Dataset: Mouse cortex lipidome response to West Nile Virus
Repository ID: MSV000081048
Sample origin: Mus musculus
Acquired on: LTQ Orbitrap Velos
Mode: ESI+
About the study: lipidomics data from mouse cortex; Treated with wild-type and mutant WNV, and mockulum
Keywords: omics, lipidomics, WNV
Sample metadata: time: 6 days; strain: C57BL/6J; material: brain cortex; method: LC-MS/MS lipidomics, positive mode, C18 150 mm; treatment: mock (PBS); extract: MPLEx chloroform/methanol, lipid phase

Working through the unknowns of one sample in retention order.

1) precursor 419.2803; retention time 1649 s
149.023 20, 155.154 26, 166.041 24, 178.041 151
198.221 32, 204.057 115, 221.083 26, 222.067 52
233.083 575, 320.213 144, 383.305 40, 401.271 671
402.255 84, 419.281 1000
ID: Candidate ion formulas, none certain: C25H40ClN2O+, score 0.54; C26H35N4O+, score 0.43. Top candidate: [M+H]+ of C25H39ClN2O. Under C25H40ClN2O+: peaks explained: 402.255 C25H37ClNO+, 401.271 C25H38ClN2+, 383.305 C25H39N2O+, 320.213 C20H31ClN+, 233.083 C13H14ClN2+, 222.067 C12H13ClNO+, 204.057 C12H11ClN+, 198.221 C13H28N+, 178.041 C10H9ClN+. Mass differences fit NH3 to 402.255, H2O to 401.271.

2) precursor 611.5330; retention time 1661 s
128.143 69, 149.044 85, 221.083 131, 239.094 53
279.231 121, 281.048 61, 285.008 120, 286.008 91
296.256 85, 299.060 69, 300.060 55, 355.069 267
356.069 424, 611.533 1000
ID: By mass alone: 149.044 C5H9O5+, 128.143 C8H18N+.

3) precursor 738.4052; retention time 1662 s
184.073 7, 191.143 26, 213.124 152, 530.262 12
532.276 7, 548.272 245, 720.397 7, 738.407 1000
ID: Candidate ion formulas, none certain: C42H57N3NaO7+, score 0.21.

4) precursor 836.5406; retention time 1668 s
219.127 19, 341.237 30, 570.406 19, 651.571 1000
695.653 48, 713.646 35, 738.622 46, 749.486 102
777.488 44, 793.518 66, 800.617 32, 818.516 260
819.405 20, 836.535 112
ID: Ion formula C46H79NO10P+; adduct and structure open. Likely class: Glycerophospholipids. This scan alone may not settle the call. (p = 0.98).
Assigned peaks: 836.535: C46H79NO10P+ (precursor); 651.571: C44H75O3+

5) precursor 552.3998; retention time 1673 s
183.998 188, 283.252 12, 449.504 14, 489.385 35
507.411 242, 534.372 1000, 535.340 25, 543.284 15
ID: Tentative composition C28H59NO7P+.

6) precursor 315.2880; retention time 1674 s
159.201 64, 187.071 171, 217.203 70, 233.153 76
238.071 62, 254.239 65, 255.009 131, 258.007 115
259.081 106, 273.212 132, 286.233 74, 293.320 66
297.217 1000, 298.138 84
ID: Tentative composition C19H39O3+. This scan alone may not settle the call. Much of the strong signal is not assigned to this ion.

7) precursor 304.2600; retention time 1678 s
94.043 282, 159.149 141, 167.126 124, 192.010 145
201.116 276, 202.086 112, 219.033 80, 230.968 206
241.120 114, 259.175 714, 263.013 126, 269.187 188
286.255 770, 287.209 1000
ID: Ion formula C18H35NNaO+; adduct and structure open. This ion alone may not settle the call.

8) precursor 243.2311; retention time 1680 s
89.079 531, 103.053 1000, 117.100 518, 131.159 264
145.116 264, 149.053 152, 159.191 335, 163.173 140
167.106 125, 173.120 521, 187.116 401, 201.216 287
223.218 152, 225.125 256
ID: Tentative composition C15H31O2+. Much of the strong signal is not assigned to this ion.

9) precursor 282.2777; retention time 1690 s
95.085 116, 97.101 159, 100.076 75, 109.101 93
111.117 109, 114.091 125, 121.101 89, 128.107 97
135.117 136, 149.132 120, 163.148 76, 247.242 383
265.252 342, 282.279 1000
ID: A weak lead: FA 18:1 amide, C18H35NO, [M+H]+. (p = 0.53).
Assigned peaks: 282.279: C18H36NO+ (precursor); 265.252: C18H33O+ loss of NH3; 247.242: C18H31+ loss of H2O + NH3; 149.132: C11H17+; 135.117: C10H15+; 128.107: C7H14NO+; 121.101: C9H13+; 114.091: C6H12NO+; 111.117: C8H15+; 109.101: C8H13+; 100.076: C5H10NO+; 97.101: C7H13+; 95.085: C7H11+

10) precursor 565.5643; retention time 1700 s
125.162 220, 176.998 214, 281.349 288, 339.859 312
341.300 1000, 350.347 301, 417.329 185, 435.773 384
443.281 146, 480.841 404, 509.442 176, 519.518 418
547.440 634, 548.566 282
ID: Ion formula C36H73N2O2+; adduct and structure open. This scan alone may not settle the call.

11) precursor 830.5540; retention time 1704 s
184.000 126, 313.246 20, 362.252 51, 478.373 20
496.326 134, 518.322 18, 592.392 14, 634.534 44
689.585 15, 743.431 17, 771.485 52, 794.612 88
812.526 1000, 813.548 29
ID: Tentative composition C44H81NO11P+. This scan alone may not settle the call.

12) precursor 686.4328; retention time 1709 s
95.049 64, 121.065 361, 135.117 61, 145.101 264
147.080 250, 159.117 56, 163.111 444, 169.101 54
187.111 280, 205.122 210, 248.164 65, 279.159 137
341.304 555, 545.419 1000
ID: By mass alone: 169.101 C13H13+, 163.111 C11H15O+, 159.117 C12H15+, 145.101 C11H13+, 135.117 C10H15+, 121.065 C8H9O+, 95.049 C6H7O+.

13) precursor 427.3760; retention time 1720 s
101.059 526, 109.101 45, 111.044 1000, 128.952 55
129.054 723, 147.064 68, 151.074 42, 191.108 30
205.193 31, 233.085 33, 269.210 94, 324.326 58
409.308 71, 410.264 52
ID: Ion C26H51O4+, likely [M+H]+ of C26H50O4; structure open. (p = 0.97).
Assigned peaks: 269.210: C16H29O3+; 151.074: C9H11O2+; 147.064: C6H11O4+; 129.054: C6H9O3+; 111.044: C6H7O2+; 109.101: C8H13+; 101.059: C5H9O2+
Possible structures for C26H50O4 [M+H]+ (probability): 21% bis(8-methylnonyl) hexanedioate, CC(C)CCCCCCCOC(=O)CCCCC(=O)OCCCCCCCC(C)C; 8% didecyl hexanedioate, CCCCCCCCCCOC(=O)CCCCC(=O)OCCCCCCCCCC; 3% bis(5-methyl-2-propan-2-ylhexyl) hexanedioate, CC(C)CCC(COC(=O)CCCCC(=O)OCC(CCC(C)C)C(C)C)C(C)C; 68% other

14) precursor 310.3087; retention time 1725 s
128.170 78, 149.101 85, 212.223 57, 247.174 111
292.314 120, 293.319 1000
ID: Tentative composition C20H40NO+. This scan alone may not settle the call.

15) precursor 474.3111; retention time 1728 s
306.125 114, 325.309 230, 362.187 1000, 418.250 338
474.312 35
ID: Tentative composition C28H45NO3P+. This scan alone may not settle the call. (p = 0.71).
Assigned peaks: 474.312: C28H45NO3P+ (precursor); 418.250: C24H37NO3P+ loss of C4H8; 362.187: C20H29NO3P+; 306.125: C16H21NO3P+
Possible structures for C28H44NO3P [M+H]+ (probability): 11% CC(C)(C)c1ccc(OP(N)(=O)Oc2ccc(C(C)(C)C)cc2C(C)(C)C)c(C(C)(C)C)c1 (in silico); 89% other

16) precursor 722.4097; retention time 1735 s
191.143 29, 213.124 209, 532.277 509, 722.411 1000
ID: [M+Na]+ of C42H57N3O6; best candidate, uncertain: Antioxidant TH-1790, Cc1cc(C(C)(C)C)c(O)c(C)c1Cn1c(=O)n(Cc2c(C)cc(C(C)(C)C)c(O)c2C)c(=O)n(Cc2c(C)cc(C(C)(C)C)c(O)c2C)c1=O. (p = 0.57).
Assigned peaks: 722.411: C42H57N3NaO6+ (precursor); 213.124: C13H18NaO+; 191.143: C13H19O+
Possible structures for C42H57N3O6 [M+Na]+ (probability): 57% Antioxidant TH-1790, Cc1cc(C(C)(C)C)c(O)c(C)c1Cn1c(=O)n(Cc2c(C)cc(C(C)(C)C)c(O)c2C)c(=O)n(Cc2c(C)cc(C(C)(C)C)c(O)c2C)c1=O; 4% CCc1cc(Cn2c(=O)n(Cc3cc(CC)c(O)c(C(C)(C)C)c3)c(=O)n(Cc3cc(CC)c(O)c(C(C)(C)C)c3)c2=O)cc(C(C)(C)C)c1O; 4% CC(C)c1cc(Cn2c(=O)n(Cc3cc(C(C)C)c(O)c(C(C)C)c3)c(=O)n(Cc3cc(C(C)C)c(O)c(C(C)C)c3)c2=O)cc(C(C)C)c1O; 35% other

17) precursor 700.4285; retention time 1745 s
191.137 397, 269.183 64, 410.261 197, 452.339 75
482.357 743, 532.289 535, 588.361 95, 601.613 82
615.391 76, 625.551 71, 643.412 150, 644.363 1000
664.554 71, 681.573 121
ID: Tentative composition C42H58N3O6+. This ion alone may not settle the call.

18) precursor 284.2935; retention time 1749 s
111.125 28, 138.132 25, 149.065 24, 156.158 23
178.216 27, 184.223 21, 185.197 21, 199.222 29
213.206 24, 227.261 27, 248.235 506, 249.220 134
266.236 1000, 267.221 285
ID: Tentative composition C18H38NO+. Much of the strong signal is not assigned to this ion.

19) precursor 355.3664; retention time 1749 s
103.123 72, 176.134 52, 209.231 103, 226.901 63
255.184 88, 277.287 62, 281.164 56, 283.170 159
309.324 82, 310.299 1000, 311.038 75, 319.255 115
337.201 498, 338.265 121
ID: Ion formula C22H47N2O+; adduct and structure open. This scan alone may not settle the call.

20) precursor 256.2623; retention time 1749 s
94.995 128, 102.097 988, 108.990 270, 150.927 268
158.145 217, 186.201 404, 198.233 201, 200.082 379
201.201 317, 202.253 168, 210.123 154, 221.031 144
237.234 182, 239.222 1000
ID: Tentative composition C16H34NO+. This scan alone may not settle the call.

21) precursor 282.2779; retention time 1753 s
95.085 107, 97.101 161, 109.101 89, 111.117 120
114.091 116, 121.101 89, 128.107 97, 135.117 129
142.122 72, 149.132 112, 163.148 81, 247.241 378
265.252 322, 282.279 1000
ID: A weak lead: FA 18:1 amide, C18H35NO, [M+H]+. (p = 0.53).
Assigned peaks: 282.279: C18H36NO+ (precursor); 265.252: C18H33O+ loss of NH3; 247.241: C18H31+ loss of H2O + NH3; 149.132: C11H17+; 142.122: C8H16NO+; 135.117: C10H15+; 128.107: C7H14NO+; 121.101: C9H13+; 114.091: C6H12NO+; 111.117: C8H15+; 109.101: C8H13+; 97.101: C7H13+; 95.085: C7H11+

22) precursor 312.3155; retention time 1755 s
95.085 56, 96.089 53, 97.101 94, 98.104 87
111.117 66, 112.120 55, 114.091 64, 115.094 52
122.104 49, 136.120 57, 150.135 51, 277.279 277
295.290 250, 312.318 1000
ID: Mass differences fit NH3 to 295.290, H2O + NH3 to 277.279. By mass alone: 111.117 C8H15+, 97.101 C7H13+, 95.085 C7H11+.

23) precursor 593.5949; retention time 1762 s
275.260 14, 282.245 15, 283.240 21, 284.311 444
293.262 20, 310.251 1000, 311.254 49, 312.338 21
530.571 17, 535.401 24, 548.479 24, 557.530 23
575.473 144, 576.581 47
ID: Ion formula C38H77N2O2+; adduct and structure open. This scan alone may not settle the call.

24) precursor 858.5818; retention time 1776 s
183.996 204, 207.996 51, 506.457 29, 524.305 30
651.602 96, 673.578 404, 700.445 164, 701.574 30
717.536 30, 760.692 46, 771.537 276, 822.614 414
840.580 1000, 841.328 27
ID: Tentative composition C46H85NO11P+. This scan alone may not settle the call.

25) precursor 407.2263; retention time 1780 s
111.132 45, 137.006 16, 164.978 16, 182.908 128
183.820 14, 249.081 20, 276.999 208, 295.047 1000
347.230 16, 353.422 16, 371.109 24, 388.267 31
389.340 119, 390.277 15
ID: Ion formula C20H39O4S2+; adduct and structure open. This scan alone may not settle the call. Much of the strong signal is not assigned to this ion.

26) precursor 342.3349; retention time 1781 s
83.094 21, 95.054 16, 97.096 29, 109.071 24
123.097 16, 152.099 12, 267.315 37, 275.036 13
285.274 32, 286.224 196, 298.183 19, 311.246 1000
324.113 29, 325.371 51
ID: Ion formula C21H44NO2+; adduct and structure open. This scan alone may not settle the call. Much of the strong signal is not assigned to this ion.

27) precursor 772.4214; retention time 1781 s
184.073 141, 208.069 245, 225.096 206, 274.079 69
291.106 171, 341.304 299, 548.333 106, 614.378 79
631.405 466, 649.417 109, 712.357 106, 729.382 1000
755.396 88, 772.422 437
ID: Mass differences fit C2H8NO4P to 631.405.

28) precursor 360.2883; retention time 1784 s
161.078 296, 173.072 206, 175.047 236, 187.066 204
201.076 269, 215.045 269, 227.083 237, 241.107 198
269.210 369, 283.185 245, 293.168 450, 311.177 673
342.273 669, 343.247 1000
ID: Tentative composition C23H38NO2+. This scan alone may not settle the call. Much of the strong signal is not assigned to this ion.

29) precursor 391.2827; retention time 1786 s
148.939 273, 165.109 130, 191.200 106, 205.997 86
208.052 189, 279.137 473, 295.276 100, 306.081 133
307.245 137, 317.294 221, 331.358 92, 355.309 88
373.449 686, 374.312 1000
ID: Tentative composition C24H39O4+. Much of the strong signal is not assigned to this ion.
